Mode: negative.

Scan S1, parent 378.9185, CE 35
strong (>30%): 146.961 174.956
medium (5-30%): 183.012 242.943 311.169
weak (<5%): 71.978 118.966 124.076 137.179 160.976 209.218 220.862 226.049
Likely inorganic or metal-containing ion. Observed at 9.2 min.

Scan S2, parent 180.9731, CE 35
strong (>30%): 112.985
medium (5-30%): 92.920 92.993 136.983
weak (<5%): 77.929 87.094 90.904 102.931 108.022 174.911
[M-H+HCOONa]- of C2HF3O2, probably Trifluoroacetic acid, O=C(O)C(F)(F)F. Likely class: Carboxylic acids and derivatives. Another ion of the same compound would help confirm this. The spectrum may be mixed. Observed at 9.0 min.
Peak formulas, by exact mass: 136.983: C2HF3NaO2-; 112.985: C2F3O2-

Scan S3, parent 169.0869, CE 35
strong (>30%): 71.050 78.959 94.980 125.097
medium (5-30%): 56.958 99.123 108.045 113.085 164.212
Likely formula C9H14O3 ([M-H]-, ion C9H13O3-). Much of the strong signal is not assigned to this ion. Observed at 9.2 min.

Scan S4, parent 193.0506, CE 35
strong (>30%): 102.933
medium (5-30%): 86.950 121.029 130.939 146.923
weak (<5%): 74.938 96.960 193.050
Tentative composition C10H9O4-. Much of the strong signal is not assigned to this ion. The spectrum may be mixed. Observed at 9.2 min.

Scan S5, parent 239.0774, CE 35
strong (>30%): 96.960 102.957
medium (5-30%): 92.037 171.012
Tentative composition C8H15O8-. Much of the strong signal is not assigned to this ion. Observed at 9.2 min.

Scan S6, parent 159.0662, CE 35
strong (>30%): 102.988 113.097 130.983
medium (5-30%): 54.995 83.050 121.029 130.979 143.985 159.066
Tentative composition C7H11O4-. A better scan would help confirm this. Much of the strong signal is not assigned to this ion. The spectrum may be mixed. Observed at 9.0 min.

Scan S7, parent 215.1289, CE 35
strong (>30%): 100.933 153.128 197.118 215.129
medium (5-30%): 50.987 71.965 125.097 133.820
Likely formula C11H20O4 ([M-H]-, ion C11H19O4-). Likely class: Fatty Acyls. Observed at 9.2 min.
Peak formulas, by exact mass: 215.129: C11H19O4- precursor; 197.118: C11H17O3-; 153.128: C10H17O-; 125.097: C8H13O-
Structure candidates for C11H20O4 [M-H]-, most likely first: Undecanedioic acid, O=C(O)CCCCCCCCCC(=O)O: 0.30; something else: 0.70

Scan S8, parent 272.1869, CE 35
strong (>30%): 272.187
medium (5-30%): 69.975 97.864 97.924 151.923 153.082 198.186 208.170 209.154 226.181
Tentative composition C14H26NO4-. Observed at 9.1 min.
Peak formulas, by exact mass: 272.187: C14H26NO4- precursor; 226.181: C13H24NO2-; 209.154: C13H21O2-; 208.170: C13H22NO-; 198.186: C12H24NO-

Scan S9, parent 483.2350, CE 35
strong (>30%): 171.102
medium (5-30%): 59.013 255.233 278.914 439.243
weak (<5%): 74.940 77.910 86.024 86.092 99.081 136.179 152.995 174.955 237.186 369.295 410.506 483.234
Tentative formulas, best first: C23H35N2O9- (60% of fragment height). If right, neutral C23H36N2O9, [M-H]-. Under C23H35N2O9-: peaks explained: 439.243 C22H35N2O7-, 255.233 C16H31O2-, 171.102 C9H15O3-, 59.013 C2H3O2-. Observed at 9.1 min.

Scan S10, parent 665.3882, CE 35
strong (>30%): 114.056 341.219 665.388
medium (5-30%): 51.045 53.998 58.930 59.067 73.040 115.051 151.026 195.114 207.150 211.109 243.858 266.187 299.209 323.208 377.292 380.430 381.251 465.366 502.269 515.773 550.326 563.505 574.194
No confident match or formula. Observed at 9.1 min.

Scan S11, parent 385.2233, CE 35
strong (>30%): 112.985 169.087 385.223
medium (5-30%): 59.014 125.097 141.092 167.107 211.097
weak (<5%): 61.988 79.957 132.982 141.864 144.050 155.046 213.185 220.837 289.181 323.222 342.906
Likely formula C20H34O7 ([M-H]-, ion C20H33O7-). Likely class: Fatty Acyls. Observed at 9.1 min.
Peak formulas, by exact mass: 385.223: C20H33O7- precursor; 211.097: C11H15O4-; 169.087: C9H13O3-; 167.107: C10H15O2-; 141.092: C8H13O2-; 125.097: C8H13O-; 59.014: C2H3O2-
Structure candidates for C20H34O7 [M-H]-, most likely first: CCCCCC(O)C=CC(O)C(CC=CCCCC(=O)O)C(O)CC(=O)O: 0.28; something else: 0.72

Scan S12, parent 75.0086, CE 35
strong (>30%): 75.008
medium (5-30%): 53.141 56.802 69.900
The ion is C2H3O3-. May be an in-source fragment. Observed at 9.1 min.

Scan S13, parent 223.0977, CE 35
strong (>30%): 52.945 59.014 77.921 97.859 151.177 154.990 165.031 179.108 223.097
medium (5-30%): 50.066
Tentative composition C12H15O4-. Much of the strong signal is not assigned to this ion. Observed at 9.0 min.

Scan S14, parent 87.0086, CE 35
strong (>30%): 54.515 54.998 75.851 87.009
The ion is C3H3O3-. May be an in-source fragment. Much of the strong signal is not assigned to this ion. Observed at 9.0 min.

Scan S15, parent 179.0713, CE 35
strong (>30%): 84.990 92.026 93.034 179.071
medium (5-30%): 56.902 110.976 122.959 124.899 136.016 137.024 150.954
[M-H]- of C10H12O3; best candidate, uncertain: Propylparaben, CCCOC(=O)c1ccc(O)cc1. Likely class: Benzene and substituted derivatives. Observed at 9.1 min.
Peak formulas, by exact mass: 179.071: C10H11O3- precursor; 137.024: C7H5O3-; 136.016: C7H4O3-•; 93.034: C6H5O-; 92.026: C6H4O-•
Structure candidates for C10H12O3 [M-H]-, most likely first: Propylparaben, CCCOC(=O)c1ccc(O)cc1: 0.64; Isopropylparaben, CC(C)OC(=O)c1ccc(O)cc1: 0.06; propyl 3-hydroxybenzoate, CCCOC(=O)c1cccc(O)c1: 0.04; something else: 0.26

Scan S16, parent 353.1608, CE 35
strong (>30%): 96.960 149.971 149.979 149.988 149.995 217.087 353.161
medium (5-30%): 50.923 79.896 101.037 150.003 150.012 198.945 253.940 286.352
Tentative composition C18H25O7-. A better scan would help confirm this. Observed at 9.1 min.

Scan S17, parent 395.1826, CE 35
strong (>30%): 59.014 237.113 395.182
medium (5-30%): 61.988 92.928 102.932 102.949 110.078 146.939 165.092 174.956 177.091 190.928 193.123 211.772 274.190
Tentative formulas, best first: C19H27N2O7- (52% of fragment height). If right, neutral C19H28N2O7, [M-H]-. Under C19H27N2O7-: assigned ions: 237.113 C13H17O4-, 193.123 C12H17O2-, 177.091 C11H13O2-, 165.092 C10H13O2-, 59.014 C2H3O2-. Observed at 9.1 min.

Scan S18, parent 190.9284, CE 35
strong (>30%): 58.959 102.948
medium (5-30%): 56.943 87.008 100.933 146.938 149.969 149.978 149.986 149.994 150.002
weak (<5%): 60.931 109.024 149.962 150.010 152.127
Likely inorganic or metal-containing ion. Observed at 9.1 min.

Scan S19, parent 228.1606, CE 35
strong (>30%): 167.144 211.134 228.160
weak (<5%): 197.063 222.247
Likely formula C12H23NO3 ([M-H]-, ion C12H22NO3-). Observed at 9.0 min.
Peak formulas, by exact mass: 228.160: C12H22NO3- precursor; 211.134: C12H19O3-; 167.144: C11H19O-

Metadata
Source: Homo sapiens
Instrument: Thermo Fusion Tribrid Orbitrap
Study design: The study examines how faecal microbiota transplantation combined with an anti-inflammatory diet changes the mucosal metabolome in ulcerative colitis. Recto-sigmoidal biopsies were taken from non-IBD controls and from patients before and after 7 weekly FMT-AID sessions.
Treatment: before FMT-AID
Clinical group: ulcerative colitis
Material: colon biopsy
This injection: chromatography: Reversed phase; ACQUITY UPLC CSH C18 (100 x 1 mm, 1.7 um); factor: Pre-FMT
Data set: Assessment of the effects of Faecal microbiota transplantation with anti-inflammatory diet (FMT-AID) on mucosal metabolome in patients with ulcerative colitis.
